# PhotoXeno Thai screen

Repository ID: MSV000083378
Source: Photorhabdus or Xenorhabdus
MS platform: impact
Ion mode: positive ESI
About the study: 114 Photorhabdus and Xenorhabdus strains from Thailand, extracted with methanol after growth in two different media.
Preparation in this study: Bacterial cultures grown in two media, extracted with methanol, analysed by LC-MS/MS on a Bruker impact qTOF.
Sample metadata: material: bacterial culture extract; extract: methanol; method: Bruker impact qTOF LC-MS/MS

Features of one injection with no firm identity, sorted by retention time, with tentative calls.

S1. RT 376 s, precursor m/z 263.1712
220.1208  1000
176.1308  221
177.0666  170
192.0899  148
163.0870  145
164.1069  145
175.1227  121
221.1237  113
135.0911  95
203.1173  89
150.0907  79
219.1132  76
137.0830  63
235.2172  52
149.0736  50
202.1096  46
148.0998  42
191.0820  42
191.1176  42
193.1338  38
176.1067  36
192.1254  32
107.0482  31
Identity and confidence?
Tentative formulas, best first: C15H23N2O2+ (88% of fragment height).

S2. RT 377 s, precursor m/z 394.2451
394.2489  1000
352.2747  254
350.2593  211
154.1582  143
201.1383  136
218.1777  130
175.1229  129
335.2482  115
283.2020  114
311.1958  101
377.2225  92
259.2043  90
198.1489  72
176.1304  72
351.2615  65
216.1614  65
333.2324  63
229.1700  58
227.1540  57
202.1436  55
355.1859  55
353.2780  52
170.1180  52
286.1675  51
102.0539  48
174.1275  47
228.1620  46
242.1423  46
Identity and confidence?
Small ions: 154.1582 C10H20N+, 102.0539 C4H8NO2+.

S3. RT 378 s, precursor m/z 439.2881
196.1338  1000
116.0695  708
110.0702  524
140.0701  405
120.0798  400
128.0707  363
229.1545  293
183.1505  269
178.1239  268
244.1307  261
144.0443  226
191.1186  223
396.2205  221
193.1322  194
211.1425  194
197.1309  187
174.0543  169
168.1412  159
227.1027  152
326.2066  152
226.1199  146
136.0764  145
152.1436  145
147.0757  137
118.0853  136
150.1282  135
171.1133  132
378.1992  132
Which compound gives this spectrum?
Tentative formulas, best first: C22H39N4O5+ (82% of fragment height). Small ions: 152.1436 C10H18N+, 150.1282 C10H16N+, 118.0853 C5H12NO2+, 116.0695 C5H10NO2+.

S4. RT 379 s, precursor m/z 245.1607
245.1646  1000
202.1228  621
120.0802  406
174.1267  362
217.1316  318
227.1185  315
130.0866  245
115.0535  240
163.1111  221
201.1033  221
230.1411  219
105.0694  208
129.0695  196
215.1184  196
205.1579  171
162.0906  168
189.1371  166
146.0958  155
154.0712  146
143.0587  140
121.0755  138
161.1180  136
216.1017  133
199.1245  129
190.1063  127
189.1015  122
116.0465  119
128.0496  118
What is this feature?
Tentative formulas, best first: C15H21N2O+ (85% of fragment height). Losses from the precursor: C2H4 to 217.1316.

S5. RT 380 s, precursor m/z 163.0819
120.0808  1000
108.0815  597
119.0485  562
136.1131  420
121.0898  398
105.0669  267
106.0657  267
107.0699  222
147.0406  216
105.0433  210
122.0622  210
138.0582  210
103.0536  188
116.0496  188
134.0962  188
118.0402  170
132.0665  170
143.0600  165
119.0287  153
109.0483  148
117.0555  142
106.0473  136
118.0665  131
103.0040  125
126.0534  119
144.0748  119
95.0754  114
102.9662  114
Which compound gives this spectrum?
Not annotated.

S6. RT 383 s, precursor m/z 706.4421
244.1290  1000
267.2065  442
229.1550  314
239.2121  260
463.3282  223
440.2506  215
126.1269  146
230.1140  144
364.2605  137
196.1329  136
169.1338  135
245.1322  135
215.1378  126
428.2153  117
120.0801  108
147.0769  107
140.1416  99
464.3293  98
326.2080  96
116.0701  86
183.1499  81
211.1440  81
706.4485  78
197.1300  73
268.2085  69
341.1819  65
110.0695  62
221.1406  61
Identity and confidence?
Small ions: 140.1416 C9H18N+, 126.1269 C8H16N+, 116.0701 C5H10NO2+.

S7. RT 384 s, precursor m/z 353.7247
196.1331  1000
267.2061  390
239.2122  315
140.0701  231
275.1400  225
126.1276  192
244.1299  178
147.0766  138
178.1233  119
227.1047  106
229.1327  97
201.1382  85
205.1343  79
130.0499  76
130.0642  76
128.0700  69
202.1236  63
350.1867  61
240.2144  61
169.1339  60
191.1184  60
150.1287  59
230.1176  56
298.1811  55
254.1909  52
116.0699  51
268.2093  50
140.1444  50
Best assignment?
Small ions: 150.1287 C10H16N+, 126.1276 C8H16N+, 116.0699 C5H10NO2+.

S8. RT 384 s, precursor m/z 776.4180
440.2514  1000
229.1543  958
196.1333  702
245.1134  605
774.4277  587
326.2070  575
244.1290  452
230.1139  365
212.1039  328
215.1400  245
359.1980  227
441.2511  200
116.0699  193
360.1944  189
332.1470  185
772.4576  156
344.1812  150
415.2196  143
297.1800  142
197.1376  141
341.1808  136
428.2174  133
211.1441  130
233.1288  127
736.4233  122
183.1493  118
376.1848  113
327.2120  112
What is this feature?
Small ions: 116.0699 C5H10NO2+.

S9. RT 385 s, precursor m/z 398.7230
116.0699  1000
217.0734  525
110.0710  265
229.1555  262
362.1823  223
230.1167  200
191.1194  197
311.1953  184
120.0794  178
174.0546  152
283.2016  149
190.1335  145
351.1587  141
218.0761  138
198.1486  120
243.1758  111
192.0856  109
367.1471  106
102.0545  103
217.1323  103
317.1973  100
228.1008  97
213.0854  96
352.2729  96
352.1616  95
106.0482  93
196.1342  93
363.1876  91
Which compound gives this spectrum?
Small ions: 116.0699 C5H10NO2+, 106.0482 C3H8NO3+, 102.0545 C4H8NO2+.

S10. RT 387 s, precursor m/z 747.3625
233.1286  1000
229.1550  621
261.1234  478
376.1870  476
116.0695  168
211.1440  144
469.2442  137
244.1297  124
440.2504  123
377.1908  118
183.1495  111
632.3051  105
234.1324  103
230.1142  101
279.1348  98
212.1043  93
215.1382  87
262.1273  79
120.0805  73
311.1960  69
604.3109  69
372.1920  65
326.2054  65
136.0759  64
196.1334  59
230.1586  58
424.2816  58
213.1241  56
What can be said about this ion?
C39H51N6O9+; most likely C39H50N6O9 as [M+H]+. No structure assigned. This scan alone may not settle the call.
Peaks: 116.0695 C5H10NO2+; 136.0759 C8H10NO+; 183.1495 C10H19N2O+; 196.1334 C11H18NO2+; 211.1440 C11H19N2O2+; 215.1382 C10H19N2O3+; 632.3051 C34H42N5O7+ (C5H9NO2 lost)

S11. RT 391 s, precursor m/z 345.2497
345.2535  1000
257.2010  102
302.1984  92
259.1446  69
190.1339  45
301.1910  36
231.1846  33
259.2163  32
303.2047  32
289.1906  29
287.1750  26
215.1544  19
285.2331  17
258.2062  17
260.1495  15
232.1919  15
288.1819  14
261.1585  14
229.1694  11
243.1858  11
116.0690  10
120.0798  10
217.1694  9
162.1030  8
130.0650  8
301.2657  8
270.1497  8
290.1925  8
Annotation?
Tentative formulas, best first: C21H33N2O2+ (100% of fragment height). Small ions: 116.0690 C5H10NO2+.

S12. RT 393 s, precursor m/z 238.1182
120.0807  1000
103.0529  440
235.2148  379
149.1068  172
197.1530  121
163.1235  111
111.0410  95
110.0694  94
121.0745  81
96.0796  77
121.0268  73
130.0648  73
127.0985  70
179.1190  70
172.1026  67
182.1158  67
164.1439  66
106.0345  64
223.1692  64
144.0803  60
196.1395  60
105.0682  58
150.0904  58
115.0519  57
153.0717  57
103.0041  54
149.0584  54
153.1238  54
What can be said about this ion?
Small ions: 130.0648 C9H8N+.

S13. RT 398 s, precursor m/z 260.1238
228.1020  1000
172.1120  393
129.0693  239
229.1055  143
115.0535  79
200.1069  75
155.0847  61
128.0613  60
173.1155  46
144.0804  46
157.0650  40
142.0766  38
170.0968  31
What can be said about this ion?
Tentative formulas, best first: C15H18NO3+ (88% of fragment height).

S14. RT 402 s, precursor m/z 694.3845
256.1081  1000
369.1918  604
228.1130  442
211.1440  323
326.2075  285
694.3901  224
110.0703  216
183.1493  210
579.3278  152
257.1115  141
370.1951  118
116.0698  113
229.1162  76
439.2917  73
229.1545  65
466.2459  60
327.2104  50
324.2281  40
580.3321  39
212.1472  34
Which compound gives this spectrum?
Small ions: 116.0698 C5H10NO2+.

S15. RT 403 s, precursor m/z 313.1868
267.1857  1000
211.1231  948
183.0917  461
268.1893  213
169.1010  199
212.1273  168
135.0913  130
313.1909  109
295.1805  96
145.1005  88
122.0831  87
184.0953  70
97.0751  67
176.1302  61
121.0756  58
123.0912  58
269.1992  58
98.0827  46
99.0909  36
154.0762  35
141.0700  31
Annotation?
Tentative formulas, best first: C19H25N2O2+ (96% of fragment height).

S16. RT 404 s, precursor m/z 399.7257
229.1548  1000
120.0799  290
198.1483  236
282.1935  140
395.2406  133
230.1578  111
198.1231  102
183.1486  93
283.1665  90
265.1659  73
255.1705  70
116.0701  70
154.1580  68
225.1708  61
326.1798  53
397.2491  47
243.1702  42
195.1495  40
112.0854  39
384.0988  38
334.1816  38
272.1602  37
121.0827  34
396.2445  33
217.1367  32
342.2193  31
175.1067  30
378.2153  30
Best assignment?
Small ions: 154.1580 C10H20N+, 116.0701 C5H10NO2+.

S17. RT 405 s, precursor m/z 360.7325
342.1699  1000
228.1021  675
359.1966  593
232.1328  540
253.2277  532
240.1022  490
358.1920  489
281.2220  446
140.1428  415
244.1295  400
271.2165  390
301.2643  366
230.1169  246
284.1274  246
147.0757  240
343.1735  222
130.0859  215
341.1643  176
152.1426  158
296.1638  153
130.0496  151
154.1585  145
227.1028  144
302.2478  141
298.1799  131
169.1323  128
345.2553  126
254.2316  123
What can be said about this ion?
Small ions: 154.1585 C10H20N+, 140.1428 C9H18N+.

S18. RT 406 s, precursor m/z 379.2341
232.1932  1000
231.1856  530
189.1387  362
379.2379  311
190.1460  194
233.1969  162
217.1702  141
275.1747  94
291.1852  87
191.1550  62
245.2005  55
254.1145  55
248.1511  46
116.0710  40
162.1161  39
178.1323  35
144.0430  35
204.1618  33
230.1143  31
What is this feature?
Tentative formulas, best first: C24H31N2O2+ (94% of fragment height).

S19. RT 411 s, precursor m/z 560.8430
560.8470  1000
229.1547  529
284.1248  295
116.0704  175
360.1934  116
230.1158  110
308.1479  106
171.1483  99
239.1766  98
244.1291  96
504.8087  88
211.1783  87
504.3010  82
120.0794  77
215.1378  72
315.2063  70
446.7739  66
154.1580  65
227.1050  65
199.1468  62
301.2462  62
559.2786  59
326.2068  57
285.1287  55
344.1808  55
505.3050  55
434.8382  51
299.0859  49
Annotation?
Small ions: 154.1580 C10H20N+, 116.0704 C5H10NO2+.
